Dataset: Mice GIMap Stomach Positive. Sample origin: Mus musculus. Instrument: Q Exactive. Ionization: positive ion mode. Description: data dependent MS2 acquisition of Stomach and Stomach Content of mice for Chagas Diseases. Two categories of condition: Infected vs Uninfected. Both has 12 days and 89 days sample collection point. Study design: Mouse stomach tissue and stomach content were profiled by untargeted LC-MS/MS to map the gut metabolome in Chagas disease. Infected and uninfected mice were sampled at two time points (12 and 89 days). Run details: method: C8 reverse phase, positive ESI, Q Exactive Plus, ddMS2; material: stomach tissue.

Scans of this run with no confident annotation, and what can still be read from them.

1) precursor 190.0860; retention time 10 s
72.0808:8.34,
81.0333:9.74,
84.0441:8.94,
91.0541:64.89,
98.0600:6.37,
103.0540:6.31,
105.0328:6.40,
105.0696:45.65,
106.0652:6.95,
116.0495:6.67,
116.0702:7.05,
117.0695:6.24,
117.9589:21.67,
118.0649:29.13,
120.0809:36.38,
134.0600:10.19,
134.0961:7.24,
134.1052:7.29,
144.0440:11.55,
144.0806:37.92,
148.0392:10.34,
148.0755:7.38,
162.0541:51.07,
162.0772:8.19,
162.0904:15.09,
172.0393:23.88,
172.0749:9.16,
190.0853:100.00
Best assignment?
Peaks explained: 162.0541 C9H8NO2+, 144.0806 C10H10N+, 120.0809 C8H10N+, 118.0649 C8H8N+, 105.0696 C8H9+, 91.0541 C7H7+. Ion C11H12NO2+, likely [M+H]+ of C11H11NO2; structure open.

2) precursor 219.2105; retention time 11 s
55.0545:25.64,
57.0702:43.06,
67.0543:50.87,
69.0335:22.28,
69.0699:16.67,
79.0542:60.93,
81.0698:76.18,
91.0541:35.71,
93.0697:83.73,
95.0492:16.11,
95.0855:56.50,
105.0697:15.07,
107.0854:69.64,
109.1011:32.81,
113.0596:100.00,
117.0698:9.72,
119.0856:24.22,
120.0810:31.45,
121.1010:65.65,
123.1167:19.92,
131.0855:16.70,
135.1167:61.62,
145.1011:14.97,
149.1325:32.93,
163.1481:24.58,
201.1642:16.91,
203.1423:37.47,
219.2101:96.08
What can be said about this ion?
Neutral losses: C4H8 to 163.1481. Small ions: 135.1167 C10H15+, 121.1010 C9H13+, 107.0854 C8H11+, 95.0855 C7H11+, 93.0697 C7H9+, 81.0698 C6H9+, 79.0542 C6H7+, 67.0543 C5H7+.

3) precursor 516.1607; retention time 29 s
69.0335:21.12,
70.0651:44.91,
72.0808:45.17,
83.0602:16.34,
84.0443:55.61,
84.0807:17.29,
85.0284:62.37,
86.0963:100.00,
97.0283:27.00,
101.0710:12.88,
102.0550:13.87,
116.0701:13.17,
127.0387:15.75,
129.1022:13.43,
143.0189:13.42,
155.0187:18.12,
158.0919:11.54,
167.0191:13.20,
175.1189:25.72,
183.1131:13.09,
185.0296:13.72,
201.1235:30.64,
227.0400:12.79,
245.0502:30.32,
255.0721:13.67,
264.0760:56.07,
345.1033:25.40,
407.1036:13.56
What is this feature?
Small ions: 97.0283 C5H5O2+, 86.0963 C5H12N+, 85.0284 C4H5O2+, 84.0807 C5H10N+, 84.0443 C4H6NO+, 72.0808 C4H10N+, 70.0651 C4H8N+, 69.0335 C4H5O+.

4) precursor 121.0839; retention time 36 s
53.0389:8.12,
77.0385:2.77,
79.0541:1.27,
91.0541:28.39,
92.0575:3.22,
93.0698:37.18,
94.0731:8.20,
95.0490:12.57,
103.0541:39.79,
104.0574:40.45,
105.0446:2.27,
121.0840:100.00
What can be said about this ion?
Ion formula C8H10N+; adduct and structure open. The selected precursor is its M+1 isotope peak.

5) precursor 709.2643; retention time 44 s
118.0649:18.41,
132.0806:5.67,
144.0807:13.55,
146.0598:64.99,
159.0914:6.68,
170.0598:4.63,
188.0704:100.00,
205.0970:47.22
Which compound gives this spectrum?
Tentative formulas, best first: C29H45N2O18+ (100% of fragment height). Small ions: 159.0914 C10H11N2+, 144.0807 C10H10N+, 132.0806 C9H10N+, 118.0649 C8H8N+.

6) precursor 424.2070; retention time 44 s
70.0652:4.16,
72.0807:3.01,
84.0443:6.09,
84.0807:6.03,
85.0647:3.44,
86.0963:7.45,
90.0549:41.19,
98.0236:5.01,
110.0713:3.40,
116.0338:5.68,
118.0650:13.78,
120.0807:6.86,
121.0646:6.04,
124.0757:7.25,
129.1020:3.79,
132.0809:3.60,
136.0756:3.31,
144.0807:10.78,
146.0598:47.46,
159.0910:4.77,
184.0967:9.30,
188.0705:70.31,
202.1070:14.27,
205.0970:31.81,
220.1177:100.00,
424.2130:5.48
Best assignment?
Tentative formulas, best first: C20H30N3O7+ (100% of fragment height). Top candidate: [M+H]+ of C20H29N3O7. If C20H30N3O7+: fragments: 220.1177 C9H18NO5+, 205.0970 C11H13N2O2+, 202.1070 C9H16NO4+, 188.0705 C11H10NO2+, 146.0598 C9H8NO+, 90.0549 C3H8NO2+.

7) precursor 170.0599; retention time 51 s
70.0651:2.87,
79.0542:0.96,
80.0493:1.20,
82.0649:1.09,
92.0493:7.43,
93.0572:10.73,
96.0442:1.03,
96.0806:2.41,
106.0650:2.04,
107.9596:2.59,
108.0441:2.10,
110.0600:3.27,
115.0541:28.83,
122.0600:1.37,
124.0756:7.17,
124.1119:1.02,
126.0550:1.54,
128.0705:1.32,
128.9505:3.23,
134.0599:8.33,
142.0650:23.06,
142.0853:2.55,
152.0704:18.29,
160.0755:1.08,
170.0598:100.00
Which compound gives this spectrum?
Assigned ions: 142.0650 C10H8N+, 115.0541 C9H7+. Ion formula C11H8NO+; adduct and structure open.

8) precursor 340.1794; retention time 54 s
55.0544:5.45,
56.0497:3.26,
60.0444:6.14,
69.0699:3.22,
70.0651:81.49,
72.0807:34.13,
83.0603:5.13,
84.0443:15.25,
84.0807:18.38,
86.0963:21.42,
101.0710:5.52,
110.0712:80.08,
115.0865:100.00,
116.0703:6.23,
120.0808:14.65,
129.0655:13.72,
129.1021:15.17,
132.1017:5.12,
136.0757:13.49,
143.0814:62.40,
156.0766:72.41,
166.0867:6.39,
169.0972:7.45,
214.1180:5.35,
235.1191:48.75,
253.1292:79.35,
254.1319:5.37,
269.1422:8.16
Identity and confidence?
Tentative formulas, best first: C15H26N5O2S+ (89% of fragment height). Small ions: 156.0766 C6H10N3O2+, 143.0814 C6H11N2O2+, 115.0865 C5H11N2O+, 110.0712 C5H8N3+, 86.0963 C5H12N+, 84.0807 C5H10N+, 72.0807 C4H10N+, 70.0651 C4H8N+.

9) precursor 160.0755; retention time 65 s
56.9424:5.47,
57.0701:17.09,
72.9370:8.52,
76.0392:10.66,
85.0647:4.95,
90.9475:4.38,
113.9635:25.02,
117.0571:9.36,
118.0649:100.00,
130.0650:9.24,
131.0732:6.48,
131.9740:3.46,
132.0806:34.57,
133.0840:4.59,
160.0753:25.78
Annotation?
Likely Indole-3-acetaldehyde, O=CCc1c[nH]c2ccccc12 (C10H9NO, [M+H]+). Likely class: Indoles and derivatives.
Chance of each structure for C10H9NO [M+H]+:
83% Indole-3-acetaldehyde, O=CCc1c[nH]c2ccccc12
17% something else

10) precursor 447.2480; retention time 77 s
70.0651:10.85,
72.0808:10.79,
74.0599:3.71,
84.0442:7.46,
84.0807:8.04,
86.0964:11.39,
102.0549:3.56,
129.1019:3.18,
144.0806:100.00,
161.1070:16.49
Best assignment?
Tentative formulas, best first: C24H35N2O6+ (93% of fragment height). If C24H35N2O6+: assigned ions: 161.1070 C10H13N2+, 144.0806 C10H10N+, 86.0964 C5H12N+, 70.0651 C4H8N+.

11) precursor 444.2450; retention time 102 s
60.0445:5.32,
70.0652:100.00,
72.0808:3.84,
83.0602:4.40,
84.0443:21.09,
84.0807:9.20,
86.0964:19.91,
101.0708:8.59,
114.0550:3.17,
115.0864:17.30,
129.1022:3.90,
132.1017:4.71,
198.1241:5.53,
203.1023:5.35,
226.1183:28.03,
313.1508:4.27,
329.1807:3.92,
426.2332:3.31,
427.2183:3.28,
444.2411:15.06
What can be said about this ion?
Ion C19H34N5O7+, likely [M+H]+ of C19H33N5O7; structure open.

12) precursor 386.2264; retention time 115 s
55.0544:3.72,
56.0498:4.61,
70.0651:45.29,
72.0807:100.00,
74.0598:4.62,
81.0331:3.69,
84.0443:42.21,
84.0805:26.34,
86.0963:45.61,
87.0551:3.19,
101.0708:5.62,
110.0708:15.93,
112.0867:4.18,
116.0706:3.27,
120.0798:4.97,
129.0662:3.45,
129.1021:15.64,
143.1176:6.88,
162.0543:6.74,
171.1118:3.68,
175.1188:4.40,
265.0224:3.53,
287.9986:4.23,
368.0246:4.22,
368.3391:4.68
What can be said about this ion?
Small ions: 143.1176 C7H15N2O+, 129.1021 C6H13N2O+, 110.0708 C5H8N3+, 86.0963 C5H12N+, 84.0805 C5H10N+, 84.0443 C4H6NO+, 72.0807 C4H10N+, 70.0651 C4H8N+.

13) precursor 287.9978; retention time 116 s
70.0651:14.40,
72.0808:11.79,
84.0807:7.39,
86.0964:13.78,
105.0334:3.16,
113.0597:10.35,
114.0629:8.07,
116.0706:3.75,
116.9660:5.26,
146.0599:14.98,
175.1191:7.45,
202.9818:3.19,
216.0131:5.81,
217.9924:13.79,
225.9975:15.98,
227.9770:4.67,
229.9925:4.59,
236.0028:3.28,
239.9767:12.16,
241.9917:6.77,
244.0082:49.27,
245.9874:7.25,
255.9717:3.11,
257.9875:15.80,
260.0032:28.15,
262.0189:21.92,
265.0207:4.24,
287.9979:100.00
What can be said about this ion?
Neutral losses: CO to 260.0032, CH2O to 257.9875, C2H2O to 245.9874, CO2 to 244.0082. Small ions: 86.0964 C5H12N+, 84.0807 C5H10N+, 72.0808 C4H10N+, 70.0651 C4H8N+.

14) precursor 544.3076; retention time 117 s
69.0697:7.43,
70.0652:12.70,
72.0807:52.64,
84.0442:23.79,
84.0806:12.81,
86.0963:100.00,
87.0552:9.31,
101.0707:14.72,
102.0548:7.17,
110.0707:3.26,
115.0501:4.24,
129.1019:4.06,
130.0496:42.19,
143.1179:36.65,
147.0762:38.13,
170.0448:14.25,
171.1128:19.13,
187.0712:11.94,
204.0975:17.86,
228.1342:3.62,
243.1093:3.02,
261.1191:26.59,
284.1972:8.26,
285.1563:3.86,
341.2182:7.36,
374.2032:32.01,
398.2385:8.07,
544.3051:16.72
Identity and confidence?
Ion C23H42N7O8+, likely [M+H]+ of C23H41N7O8; structure open.

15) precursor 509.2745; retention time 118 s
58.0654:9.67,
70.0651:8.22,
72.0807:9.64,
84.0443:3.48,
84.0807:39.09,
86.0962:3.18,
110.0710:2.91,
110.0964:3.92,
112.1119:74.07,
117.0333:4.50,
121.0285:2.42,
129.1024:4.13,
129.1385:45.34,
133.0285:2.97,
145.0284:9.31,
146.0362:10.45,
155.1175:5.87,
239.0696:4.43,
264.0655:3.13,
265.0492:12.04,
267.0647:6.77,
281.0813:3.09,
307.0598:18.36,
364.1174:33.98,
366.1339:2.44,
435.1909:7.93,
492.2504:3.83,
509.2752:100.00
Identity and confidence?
Best ion formula, uncertain: C28H37N4O5+.

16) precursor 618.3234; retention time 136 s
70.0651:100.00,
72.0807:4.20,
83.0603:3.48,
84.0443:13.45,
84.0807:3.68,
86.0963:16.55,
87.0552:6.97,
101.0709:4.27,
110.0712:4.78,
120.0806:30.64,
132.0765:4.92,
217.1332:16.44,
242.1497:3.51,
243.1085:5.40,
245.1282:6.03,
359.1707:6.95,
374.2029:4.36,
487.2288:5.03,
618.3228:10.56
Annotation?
Ion C29H44N7O8+, likely [M+H]+ of C29H43N7O8; structure open. A better scan would help confirm this.

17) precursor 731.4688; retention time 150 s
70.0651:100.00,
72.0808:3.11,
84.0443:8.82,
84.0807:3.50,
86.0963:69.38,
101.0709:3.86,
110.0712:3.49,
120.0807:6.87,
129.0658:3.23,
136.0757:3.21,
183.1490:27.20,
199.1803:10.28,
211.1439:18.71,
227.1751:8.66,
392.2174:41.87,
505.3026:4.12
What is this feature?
Small ions: 120.0807 C8H10N+, 86.0963 C5H12N+, 84.0443 C4H6NO+, 70.0651 C4H8N+.

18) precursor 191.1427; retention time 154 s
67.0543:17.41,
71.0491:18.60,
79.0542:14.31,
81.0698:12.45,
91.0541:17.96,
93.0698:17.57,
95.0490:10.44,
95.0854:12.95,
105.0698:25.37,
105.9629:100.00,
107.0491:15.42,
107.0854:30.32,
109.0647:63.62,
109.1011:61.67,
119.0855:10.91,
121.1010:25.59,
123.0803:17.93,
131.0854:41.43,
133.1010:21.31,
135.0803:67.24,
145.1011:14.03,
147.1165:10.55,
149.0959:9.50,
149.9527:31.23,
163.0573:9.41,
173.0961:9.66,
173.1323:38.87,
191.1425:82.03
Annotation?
Ion formula C13H19O+; adduct and structure open.

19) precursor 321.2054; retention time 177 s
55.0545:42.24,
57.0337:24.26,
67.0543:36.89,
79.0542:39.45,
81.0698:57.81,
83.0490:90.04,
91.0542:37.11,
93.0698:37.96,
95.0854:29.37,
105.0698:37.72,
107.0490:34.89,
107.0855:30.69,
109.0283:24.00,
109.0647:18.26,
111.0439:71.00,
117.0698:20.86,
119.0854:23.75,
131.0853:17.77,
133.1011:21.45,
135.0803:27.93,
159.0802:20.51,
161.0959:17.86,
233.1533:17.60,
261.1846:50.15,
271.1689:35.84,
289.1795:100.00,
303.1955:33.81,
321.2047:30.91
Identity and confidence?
Assigned ions: 289.1795 C18H25O3+, 111.0439 C6H7O2+, 83.0490 C5H7O+. Tentatively the lipid FA 18:5;O2 methyl ester (C19H28O4, [M+H]+).
